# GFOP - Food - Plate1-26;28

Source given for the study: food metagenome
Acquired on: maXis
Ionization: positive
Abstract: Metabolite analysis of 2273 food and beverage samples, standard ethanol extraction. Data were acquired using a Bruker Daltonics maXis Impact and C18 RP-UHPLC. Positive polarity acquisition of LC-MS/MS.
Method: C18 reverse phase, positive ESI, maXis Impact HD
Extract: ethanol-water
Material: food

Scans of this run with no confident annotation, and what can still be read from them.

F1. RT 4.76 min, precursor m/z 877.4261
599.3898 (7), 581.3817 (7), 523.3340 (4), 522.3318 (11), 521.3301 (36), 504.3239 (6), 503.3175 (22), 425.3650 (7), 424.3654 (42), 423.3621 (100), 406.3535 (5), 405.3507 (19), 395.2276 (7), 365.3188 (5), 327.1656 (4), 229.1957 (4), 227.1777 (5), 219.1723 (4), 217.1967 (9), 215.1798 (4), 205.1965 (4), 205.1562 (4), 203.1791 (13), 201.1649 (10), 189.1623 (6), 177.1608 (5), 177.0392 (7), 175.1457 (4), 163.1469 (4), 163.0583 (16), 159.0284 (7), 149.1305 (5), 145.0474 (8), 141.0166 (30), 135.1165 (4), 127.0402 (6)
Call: Ion C42H69O17S+, likely [M+H]+ of C42H68O17S; structure open. Likely class: Prenol lipids.
Peak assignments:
- 141.0166 = C6H5O4+
- 159.0284 = C6H7O5+
- 163.0583 = C6H11O5+
- 177.0392 = C6H9O6+
- 189.1623 = C14H21+
- 201.1649 = C12H25S+
- 203.1791 = C15H23+
- 217.1967 = C13H29S+
- 227.1777 = C17H23+
- 365.3188 = C27H41+
- 395.2276 = C18H35O9+
- 521.3301 = C26H49O10+

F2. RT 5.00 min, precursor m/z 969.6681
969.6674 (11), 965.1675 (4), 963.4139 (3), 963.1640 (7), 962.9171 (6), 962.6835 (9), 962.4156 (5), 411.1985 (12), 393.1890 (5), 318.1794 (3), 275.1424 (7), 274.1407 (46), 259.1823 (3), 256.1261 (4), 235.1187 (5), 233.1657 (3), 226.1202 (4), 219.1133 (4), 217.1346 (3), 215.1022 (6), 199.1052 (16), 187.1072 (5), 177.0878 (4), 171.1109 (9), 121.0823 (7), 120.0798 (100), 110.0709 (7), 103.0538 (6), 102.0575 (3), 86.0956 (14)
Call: Small ions: 120.0798 C8H10N+, 103.0538 C8H7+, 86.0956 C5H12N+. Commonly read as 120.0798 (phenylalanine immonium), though other structures fit. Formula: undetermined. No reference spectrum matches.

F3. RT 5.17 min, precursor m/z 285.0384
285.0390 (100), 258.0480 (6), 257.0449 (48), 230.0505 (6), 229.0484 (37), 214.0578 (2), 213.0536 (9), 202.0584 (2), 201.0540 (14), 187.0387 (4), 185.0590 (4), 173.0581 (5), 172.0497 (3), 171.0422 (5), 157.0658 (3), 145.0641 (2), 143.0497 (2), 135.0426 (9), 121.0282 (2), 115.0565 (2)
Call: Composition C15H9O6+; not identified further.

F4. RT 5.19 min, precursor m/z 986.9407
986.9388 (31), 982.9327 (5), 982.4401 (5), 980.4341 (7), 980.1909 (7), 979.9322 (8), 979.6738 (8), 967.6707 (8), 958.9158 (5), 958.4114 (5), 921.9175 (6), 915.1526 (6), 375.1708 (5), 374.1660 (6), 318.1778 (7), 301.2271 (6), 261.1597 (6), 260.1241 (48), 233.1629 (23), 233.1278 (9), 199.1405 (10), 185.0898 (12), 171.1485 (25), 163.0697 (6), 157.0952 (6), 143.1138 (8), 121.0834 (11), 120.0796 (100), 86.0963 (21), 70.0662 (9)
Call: Small ions: 171.1485 C9H19N2O+, 120.0796 C8H10N+, 86.0963 C5H12N+. Commonly read as 120.0796 (phenylalanine immonium), 86.0963 (leucine or isoleucine immonium), though other structures fit. Formula: undetermined. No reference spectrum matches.

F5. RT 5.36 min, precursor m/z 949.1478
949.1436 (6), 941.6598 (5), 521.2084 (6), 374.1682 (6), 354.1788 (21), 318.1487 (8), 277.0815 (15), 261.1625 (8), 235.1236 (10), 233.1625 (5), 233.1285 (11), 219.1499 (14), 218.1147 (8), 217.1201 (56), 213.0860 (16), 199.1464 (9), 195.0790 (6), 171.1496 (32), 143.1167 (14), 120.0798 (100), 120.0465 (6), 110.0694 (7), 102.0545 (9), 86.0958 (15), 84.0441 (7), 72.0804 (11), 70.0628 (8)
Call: Small ions: 120.0798 C8H10N+, 102.0545 C4H8NO2+, 86.0958 C5H12N+, 84.0441 C4H6NO+, 72.0804 C4H10N+. Commonly read as 120.0798 (phenylalanine immonium), 86.0958 (leucine or isoleucine immonium), though other structures fit. Formula: undetermined. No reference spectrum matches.

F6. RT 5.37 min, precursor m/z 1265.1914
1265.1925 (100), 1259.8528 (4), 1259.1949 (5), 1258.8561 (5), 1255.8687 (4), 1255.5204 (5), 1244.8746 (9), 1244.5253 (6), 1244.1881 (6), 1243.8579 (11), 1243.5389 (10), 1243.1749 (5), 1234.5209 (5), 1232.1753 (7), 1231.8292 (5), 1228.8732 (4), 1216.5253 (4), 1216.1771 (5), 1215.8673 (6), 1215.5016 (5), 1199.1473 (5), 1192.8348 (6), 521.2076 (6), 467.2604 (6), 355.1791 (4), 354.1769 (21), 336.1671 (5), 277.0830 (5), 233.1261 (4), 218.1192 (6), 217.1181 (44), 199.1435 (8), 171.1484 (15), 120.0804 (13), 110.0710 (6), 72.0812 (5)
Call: Small ions: 120.0804 C8H10N+, 72.0812 C4H10N+. Commonly read as 120.0804 (phenylalanine immonium), though other structures fit. Formula: undetermined. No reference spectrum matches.

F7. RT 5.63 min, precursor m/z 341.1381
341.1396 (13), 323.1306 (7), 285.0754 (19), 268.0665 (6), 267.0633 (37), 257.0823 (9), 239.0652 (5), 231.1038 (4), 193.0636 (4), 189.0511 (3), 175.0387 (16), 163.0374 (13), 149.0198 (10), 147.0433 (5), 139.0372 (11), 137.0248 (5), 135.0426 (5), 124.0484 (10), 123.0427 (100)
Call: [M+H]+ of C20H20O5; a weak lead is 5-Deoxykievitone, CC(C)=CCc1c(O)ccc2c1OCC(c1ccc(O)cc1O)C2=O or something close to it. Likely class: Isoflavonoids.
Peak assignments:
- 123.0427 = C7H7O2+
- 135.0426 = C8H7O2+
- 139.0372 = C7H7O3+
- 147.0433 = C9H7O2+
- 163.0374 = C9H7O3+
- 175.0387 = C10H7O3+
- 267.0633 = C16H11O4+ loss of C4H10O
- 285.0754 = C16H13O5+ loss of C4H8
- 341.1396 = precursor
Candidates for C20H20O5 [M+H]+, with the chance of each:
- 5-Deoxykievitone, CC(C)=CCc1c(O)ccc2c1OCC(c1ccc(O)cc1O)C2=O: 0.24
- CC(C)=CCc1c(O)ccc2c1OC(=O)C(c1ccc(O)cc1O)C2: 0.05
- 2'-hydroxyneobavaisoflavanone, CC(C)=CCc1c(O)ccc(C2COc3cc(O)ccc3C2=O)c1O: 0.04
- CC(C)=CCc1cc2c(cc1O)OCC(c1ccc(O)cc1O)C2=O: 0.03
- other: 0.64

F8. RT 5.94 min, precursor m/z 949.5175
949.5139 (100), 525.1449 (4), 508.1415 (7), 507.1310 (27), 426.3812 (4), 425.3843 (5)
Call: [M+Na]+ of C48H78O17; a weak lead is CC1OC(OC2C(OC3C(OC4CCC5(C)C(CCC6(C)C5CC=C5C7CC(C)(C)CC(O)C7(C)CCC56C)C4(C)C)OC(C(=O)O)C(O)C3O)OC(CO)C(O)C2O)C(O)C(O)C1O or something close to it. This scan alone may not settle the call.
Peak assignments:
- 525.1449 = C20H29O16+
- 949.5139 = precursor
Candidates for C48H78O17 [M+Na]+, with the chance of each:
- CC1OC(OC2C(OC3C(OC4CCC5(C)C(CCC6(C)C5CC=C5C7CC(C)(C)CC(O)C7(C)CCC56C)C4(C)C)OC(C(=O)O)C(O)C3O)OC(CO)C(O)C2O)C(O)C(O)C1O: 0.12
- other: 0.88
